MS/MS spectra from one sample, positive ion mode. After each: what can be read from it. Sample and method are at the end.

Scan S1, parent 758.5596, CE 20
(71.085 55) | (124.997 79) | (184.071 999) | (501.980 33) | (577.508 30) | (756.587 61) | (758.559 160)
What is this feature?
A weak lead: PC 34:2, C42H80NO8P, [M+H]+. Elutes at 11.1 min.
Peak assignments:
  758.559 = C42H81NO8P+ precursor
  184.071 = C5H15NO4P+
  71.085 = C5H11+

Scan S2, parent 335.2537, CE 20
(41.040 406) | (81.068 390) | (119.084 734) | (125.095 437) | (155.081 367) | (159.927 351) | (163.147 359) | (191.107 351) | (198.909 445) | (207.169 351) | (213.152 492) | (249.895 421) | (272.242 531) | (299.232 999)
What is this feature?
Ion formula probably C21H35O3+. This scan alone may not settle the call. Much of the strong signal is not assigned to this ion. Elutes at 11.1 min.

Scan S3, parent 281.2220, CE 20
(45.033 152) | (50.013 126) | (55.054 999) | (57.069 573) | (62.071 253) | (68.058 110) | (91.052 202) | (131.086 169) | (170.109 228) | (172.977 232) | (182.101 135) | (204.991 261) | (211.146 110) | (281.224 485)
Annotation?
Fragments with one fitting formula: 57.069 C4H9+, 55.054 C4H7+, 45.033 C2H5O+. Tentative formulas, best first: C21H29+ (46% of fragment height); C16H29N2O2+ (50% of fragment height). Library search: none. Elutes at 11.1 min.

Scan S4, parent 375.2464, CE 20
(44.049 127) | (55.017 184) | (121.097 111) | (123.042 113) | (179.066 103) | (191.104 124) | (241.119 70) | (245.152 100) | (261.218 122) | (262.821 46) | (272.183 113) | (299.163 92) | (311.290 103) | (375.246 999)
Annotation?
Fragments with one fitting formula: 55.017 C3H3O+, 44.049 C2H6N+. Tentative formulas, best first: C18H35N2O6+ (65% of fragment height). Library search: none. Elutes at 11.1 min.

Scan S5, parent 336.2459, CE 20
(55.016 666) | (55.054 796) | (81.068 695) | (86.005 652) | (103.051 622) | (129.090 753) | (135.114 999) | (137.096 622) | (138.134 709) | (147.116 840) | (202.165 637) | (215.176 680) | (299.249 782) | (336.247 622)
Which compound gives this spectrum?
Fragments with one fitting formula: 55.054 C4H7+, 55.016 C3H3O+. No formula scored well. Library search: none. Elutes at 11.2 min.

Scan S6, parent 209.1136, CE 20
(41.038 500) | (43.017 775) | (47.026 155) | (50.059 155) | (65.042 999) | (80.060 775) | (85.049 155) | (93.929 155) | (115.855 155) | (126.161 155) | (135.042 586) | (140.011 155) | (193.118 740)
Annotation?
Ion formula probably C12H17O3+. This scan alone may not settle the call. Much of the strong signal is not assigned to this ion. Elutes at 11.1 min.

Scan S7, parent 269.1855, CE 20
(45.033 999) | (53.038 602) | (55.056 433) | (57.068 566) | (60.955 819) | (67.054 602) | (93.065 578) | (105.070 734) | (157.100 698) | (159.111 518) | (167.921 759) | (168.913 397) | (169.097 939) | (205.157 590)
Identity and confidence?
Ion formula probably C19H25O+. This scan alone may not settle the call. Elutes at 11.1 min.
Peak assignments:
  205.157 = C14H21O+ (loss of C5H4)
  157.100 = C12H13+
  105.070 = C8H9+
  67.054 = C5H7+
  57.068 = C4H9+
  55.056 = C4H7+
  53.038 = C4H5+
  45.033 = C2H5O+

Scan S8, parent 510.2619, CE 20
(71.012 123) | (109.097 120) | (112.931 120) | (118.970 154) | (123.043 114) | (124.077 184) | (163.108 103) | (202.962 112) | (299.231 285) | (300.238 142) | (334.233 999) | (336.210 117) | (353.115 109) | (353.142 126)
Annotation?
Ion formula probably C26H40NO9+. This scan alone may not settle the call. Elutes at 11.1 min.
Peak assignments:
  123.043 = C7H7O2+
  71.012 = C3H3O2+

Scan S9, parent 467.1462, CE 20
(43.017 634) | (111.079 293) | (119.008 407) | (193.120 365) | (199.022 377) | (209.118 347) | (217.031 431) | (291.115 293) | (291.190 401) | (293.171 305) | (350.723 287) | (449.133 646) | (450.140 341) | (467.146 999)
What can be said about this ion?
Ion formula probably C20H28NaO11+. This scan alone may not settle the call. Elutes at 11.1 min.
Peak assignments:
  467.146 = C20H28NaO11+ precursor
  209.118 = C12H17O3+
  119.008 = C5H4NaO2+
  43.017 = C2H3O+

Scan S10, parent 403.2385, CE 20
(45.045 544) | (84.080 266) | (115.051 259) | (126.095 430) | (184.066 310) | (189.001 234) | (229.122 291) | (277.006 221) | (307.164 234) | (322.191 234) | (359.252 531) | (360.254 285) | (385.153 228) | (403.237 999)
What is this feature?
Mass differences fit CO2 to 359.252. Fragments with one fitting formula: 84.080 C5H10N+. No formula scored well. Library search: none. Elutes at 11.1 min.

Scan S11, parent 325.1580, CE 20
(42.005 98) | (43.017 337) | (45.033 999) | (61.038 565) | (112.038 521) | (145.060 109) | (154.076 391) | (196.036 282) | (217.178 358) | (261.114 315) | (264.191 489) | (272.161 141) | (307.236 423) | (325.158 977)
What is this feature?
Fragments with one fitting formula: 45.033 C2H5O+, 43.017 C2H3O+. No formula scored well. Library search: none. Elutes at 11.1 min.

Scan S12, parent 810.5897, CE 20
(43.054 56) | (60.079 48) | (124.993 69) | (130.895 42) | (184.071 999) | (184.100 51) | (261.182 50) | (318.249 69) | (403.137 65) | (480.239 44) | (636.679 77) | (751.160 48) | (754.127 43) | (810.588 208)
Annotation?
Likely formula C46H84NO8P ([M+H]+, ion C46H85NO8P+). Elutes at 11.1 min.
Peak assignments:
  810.588 = C46H85NO8P+ precursor
  261.182 = C17H25O2+
  184.071 = C5H15NO4P+
  60.079 = C3H10N+
  43.054 = C3H7+

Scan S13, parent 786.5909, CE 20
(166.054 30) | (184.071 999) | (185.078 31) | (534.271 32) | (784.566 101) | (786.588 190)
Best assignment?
The ion is C44H85NO8P+. This scan alone may not settle the call. Elutes at 11.1 min.
Peak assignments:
  786.588 = C44H85NO8P+ precursor
  184.071 = C5H15NO4P+

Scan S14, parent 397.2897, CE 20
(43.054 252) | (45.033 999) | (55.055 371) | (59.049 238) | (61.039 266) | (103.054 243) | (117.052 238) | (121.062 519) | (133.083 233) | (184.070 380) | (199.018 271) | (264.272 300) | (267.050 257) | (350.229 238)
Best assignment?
Fragments with one fitting formula: 117.052 C5H9O3+, 59.049 C3H7O+, 55.055 C4H7+, 45.033 C2H5O+, 43.054 C3H7+. No formula scored well. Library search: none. The spectrum may be mixed. Elutes at 11.1 min.

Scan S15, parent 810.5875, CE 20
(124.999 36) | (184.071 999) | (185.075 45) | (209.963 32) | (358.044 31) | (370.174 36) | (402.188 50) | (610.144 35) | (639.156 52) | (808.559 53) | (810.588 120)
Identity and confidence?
Likely formula C46H84NO8P ([M+H]+, ion C46H85NO8P+). Elutes at 11.1 min.
Peak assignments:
  810.588 = C46H85NO8P+ precursor
  184.071 = C5H15NO4P+

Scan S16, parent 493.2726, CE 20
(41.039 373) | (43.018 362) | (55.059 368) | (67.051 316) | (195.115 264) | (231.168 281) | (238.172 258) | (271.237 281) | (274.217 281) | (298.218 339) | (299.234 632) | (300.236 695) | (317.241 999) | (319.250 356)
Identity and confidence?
Ion formula probably C27H41O8+. This scan alone may not settle the call. Much of the strong signal is not assigned to this ion. Elutes at 11.2 min.

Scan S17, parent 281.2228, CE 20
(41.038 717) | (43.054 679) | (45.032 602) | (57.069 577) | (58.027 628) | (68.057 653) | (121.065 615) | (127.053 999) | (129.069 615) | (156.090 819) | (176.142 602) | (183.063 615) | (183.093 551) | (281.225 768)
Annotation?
Fragments with one fitting formula: 58.027 C2H4NO+, 57.069 C4H9+, 45.032 C2H5O+, 43.054 C3H7+, 41.038 C3H5+. No formula scored well. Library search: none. Elutes at 11.2 min.

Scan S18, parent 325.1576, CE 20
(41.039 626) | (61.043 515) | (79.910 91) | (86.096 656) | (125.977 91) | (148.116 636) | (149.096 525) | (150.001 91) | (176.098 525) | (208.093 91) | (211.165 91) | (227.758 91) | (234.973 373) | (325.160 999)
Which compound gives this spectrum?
Fragments with one fitting formula: 86.096 C5H12N+, 41.039 C3H5+. No formula scored well. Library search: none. Elutes at 11.2 min.

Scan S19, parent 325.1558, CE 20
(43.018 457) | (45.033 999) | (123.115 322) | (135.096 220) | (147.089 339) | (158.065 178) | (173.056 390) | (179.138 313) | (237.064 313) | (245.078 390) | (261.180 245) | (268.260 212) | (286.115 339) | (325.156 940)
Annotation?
Fragments with one fitting formula: 45.033 C2H5O+, 43.018 C2H3O+. No formula scored well. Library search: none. Elutes at 11.1 min.

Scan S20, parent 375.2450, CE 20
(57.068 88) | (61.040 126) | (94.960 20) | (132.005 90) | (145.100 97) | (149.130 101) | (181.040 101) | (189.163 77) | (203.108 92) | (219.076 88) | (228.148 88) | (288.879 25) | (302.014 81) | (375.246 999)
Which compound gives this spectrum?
Fragments with one fitting formula: 57.068 C4H9+. No formula scored well. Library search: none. Elutes at 11.1 min.

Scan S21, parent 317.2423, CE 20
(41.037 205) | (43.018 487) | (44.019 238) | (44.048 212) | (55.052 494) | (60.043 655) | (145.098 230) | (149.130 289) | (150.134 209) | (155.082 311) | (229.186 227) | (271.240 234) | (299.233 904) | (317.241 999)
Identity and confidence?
Mass differences fit H2O to 299.233, CH2O2 to 271.240. Tentative formulas, best first: C16H33N2O4+ (74% of fragment height). The first would be C16H32N2O4 as [M+H]+. Under C16H33N2O4+: fragment formulas: 299.233 C16H31N2O3+, 155.082 C7H11N2O2+, 149.130 C11H17+, 145.098 C6H13N2O2+, 60.043 C2H6NO+, 55.052 C4H7+, 44.048 C2H6N+, 43.018 C2H3O+, 41.037 C3H5+. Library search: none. Elutes at 11.1 min.

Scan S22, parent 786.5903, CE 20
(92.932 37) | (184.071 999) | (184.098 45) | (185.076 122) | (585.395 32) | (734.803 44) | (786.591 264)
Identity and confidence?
The ion is C44H85NO8P+. This scan alone may not settle the call. Elutes at 11.1 min.
Peak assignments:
  786.591 = C44H85NO8P+ precursor
  184.071 = C5H15NO4P+

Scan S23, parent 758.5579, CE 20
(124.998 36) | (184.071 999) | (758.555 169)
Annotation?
Ion formula probably C42H81NO8P+. Elutes at 11.1 min.
Peak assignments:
  184.071 = C5H15NO4P+

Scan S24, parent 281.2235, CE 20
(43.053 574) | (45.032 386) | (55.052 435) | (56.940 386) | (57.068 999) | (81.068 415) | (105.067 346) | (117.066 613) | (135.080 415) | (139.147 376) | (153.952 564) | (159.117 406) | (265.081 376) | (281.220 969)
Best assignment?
Fragments with one fitting formula: 139.147 C10H19+, 57.068 C4H9+, 45.032 C2H5O+, 43.053 C3H7+. No formula scored well. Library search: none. Elutes at 11.1 min.

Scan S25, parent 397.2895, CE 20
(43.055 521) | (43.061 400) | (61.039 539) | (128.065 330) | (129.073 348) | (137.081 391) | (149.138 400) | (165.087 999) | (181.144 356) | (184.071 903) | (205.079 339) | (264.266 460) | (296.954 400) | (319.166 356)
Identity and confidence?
Fragments with one fitting formula: 149.138 C5H17N4O+, 43.055 C3H7+. No formula scored well. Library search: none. Elutes at 11.1 min.

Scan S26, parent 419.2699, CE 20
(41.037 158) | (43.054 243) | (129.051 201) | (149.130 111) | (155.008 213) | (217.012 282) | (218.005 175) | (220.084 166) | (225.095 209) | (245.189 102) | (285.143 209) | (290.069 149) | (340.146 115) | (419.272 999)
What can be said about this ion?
Fragments with one fitting formula: 43.054 C3H7+, 41.037 C3H5+. No formula scored well. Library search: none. Elutes at 11.1 min.

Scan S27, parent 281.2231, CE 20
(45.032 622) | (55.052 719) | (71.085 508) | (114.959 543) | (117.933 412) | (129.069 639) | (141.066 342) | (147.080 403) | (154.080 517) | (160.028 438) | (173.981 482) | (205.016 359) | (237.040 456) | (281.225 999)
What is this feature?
Ion formula probably C21H29+. This ion alone may not settle the call. Much of the strong signal is not assigned to this ion. Elutes at 11.1 min.

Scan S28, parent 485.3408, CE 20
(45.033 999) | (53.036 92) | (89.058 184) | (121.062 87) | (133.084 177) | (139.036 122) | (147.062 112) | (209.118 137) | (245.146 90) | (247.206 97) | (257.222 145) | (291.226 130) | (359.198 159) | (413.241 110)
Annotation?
Fragments with one fitting formula: 89.058 C4H9O2+, 45.033 C2H5O+. No formula scored well. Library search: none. Elutes at 11.1 min.

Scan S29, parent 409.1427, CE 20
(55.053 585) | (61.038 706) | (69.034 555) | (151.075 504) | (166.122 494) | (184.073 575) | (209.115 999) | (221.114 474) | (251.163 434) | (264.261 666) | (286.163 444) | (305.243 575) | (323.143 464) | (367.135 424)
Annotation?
Mass differences fit C2H2O to 367.135, C3H2O3 to 323.143. Fragments with one fitting formula: 55.053 C4H7+. No formula scored well. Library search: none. Elutes at 11.1 min.

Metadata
Organism or sample type: Homo sapiens
Instrument: Bruker TIMS tof MS
Study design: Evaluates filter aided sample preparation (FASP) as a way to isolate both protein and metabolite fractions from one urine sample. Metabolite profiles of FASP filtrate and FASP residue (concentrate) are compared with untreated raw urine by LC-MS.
Extract: untreated raw urine
Material: urine
Run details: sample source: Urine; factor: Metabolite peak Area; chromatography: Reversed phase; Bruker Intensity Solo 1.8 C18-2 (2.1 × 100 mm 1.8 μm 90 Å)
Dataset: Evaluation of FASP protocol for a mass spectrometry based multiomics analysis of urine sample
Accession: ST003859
